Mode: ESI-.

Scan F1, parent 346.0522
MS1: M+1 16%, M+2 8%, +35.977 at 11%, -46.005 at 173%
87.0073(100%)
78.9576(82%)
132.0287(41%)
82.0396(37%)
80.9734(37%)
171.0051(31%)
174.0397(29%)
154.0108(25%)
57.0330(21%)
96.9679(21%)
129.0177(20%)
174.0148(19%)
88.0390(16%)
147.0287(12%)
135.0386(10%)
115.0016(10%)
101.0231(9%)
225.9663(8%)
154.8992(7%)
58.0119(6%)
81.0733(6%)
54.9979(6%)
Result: Tentative composition C9H17NO11P-. This ion alone may not settle the call. Eluted at 8.3 min. Collision energy 35.

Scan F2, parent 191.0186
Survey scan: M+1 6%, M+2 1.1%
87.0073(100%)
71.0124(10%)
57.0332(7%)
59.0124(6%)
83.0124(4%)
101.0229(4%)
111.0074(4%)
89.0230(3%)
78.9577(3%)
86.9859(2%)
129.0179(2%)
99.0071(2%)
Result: Ion C6H7O7-, likely [M-H]- of C6H8O7; structure open. Eluted at 8.4 min. Collision energy 35.

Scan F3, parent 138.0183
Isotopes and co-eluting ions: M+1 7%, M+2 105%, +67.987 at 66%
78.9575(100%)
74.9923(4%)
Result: Likely inorganic or metal-containing ion. Eluted at 8.5 min. Collision energy 35.

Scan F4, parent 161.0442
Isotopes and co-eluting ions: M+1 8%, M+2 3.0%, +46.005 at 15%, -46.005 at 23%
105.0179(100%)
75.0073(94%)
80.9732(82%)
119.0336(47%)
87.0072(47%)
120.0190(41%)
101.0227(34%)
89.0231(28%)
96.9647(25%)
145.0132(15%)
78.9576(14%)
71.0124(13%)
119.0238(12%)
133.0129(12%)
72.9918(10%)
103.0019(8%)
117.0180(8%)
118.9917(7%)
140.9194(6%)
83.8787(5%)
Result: Tentative composition C6H9O5-. Eluted at 8.5 min. Collision energy 35.

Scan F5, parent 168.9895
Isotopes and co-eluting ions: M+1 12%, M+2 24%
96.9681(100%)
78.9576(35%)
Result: [M-H]- of C3H7O6P, probably Dihydroxyacetone phosphate, O=C(CO)COP(=O)(O)O. Eluted at 8.6 min. Collision energy 35.

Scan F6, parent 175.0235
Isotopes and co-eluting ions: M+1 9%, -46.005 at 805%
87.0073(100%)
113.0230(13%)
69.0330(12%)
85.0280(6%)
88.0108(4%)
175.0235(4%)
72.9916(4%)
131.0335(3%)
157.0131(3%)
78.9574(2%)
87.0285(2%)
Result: Composition C6H7O6-; not identified further. Eluted at 8.6 min. Collision energy 35.

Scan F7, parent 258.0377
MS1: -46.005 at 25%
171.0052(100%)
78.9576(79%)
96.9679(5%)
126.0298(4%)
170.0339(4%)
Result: Tentative composition C6H13NO8P-. A better scan would help confirm this. Eluted at 8.6 min. Collision energy 35.

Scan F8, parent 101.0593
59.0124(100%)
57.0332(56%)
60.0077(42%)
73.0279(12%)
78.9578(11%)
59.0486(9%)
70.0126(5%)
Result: Mass differences fit C3H6 to 59.0124. The spectrum may be mixed. Eluted at 8.6 min. Collision energy 35.

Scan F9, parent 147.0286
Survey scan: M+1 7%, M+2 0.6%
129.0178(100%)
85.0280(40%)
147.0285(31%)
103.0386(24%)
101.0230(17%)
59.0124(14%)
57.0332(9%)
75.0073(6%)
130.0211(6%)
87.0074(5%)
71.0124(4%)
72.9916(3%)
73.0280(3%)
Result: Composition C5H7O5-; not identified further. Eluted at 8.7 min. Collision energy 35.

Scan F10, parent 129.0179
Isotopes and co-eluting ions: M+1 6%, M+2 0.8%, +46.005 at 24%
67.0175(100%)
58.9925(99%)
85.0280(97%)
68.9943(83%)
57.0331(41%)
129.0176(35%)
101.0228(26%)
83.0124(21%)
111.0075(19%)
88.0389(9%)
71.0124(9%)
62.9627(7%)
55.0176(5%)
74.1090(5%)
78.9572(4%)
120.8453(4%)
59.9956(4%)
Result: Mass differences fit H2O to 111.0075, CO to 101.0228, CO2 to 85.0280, CH2O2 to 83.0124. Eluted at 8.7 min. Collision energy 35.

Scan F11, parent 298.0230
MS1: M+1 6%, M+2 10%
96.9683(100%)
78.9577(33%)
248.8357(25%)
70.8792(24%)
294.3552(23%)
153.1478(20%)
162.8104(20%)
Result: Likely inorganic or metal-containing ion. Eluted at 8.7 min. Collision energy 35.

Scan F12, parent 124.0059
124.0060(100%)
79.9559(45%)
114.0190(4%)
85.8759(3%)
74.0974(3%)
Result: Likely inorganic or metal-containing ion. Eluted at 8.7 min. Collision energy 35.

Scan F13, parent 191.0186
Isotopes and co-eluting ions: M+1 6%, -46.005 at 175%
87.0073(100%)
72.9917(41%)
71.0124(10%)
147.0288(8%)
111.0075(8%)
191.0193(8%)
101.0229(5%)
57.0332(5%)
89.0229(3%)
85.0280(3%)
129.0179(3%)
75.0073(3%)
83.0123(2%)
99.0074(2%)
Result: Composition C6H7O7-; not identified further. Eluted at 8.8 min. Collision energy 35.

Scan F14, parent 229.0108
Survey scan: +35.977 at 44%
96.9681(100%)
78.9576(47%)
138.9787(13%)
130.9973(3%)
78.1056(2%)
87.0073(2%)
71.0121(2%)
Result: Tentative composition C5H10O8P-. This ion alone may not settle the call. Eluted at 8.9 min. Collision energy 35.

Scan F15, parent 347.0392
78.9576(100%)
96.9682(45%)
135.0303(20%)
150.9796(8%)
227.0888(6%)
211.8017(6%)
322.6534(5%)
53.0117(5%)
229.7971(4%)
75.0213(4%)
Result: Tentative composition C10H12N4O8P-. A better scan would help confirm this. Eluted at 8.9 min. Collision energy 35.

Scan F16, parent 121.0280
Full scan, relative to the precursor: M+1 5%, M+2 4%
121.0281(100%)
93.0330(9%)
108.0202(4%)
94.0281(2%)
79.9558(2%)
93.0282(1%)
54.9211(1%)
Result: Mass differences fit CO to 93.0330. Small ions: 108.0202 C4H2N3O-. Eluted at 8.9 min. Collision energy 35.

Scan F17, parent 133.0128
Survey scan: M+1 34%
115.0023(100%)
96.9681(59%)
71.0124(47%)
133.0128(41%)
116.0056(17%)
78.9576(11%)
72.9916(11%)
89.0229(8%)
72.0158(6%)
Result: Mass differences fit H2O to 115.0023, C2H4O2 to 72.9916. Eluted at 9.0 min. Collision energy 35.

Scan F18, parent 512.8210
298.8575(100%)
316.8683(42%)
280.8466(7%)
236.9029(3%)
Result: Likely inorganic or metal-containing ion. Eluted at 9.0 min. Collision energy 35.

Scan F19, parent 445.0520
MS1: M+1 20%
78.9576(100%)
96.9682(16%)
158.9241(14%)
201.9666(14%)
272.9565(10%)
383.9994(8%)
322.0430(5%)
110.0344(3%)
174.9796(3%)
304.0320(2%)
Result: [M-H]- of C11H20N4O11P2, probably Cdp-ethanolamine, NCCOP(=O)(O)OP(=O)(O)OCC1OC(n2ccc(N)nc2=O)C(O)C1O. Eluted at 9.2 min. Collision energy 35.

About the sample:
Organism: Mus musculus
Acquired on: Thermo Q Exactive Orbitrap
Run details: material: fetal heart; genotype: Akita diabetic dam; treatment: 13C-glucose infusion of dam for 3 hours; time: embryonic day 10; health: diabetic pregnancy (hyperglycemic); chromatography: HILIC; SeQuant ZIC-HILIC (150 x 2.1mm,5um)
Dataset: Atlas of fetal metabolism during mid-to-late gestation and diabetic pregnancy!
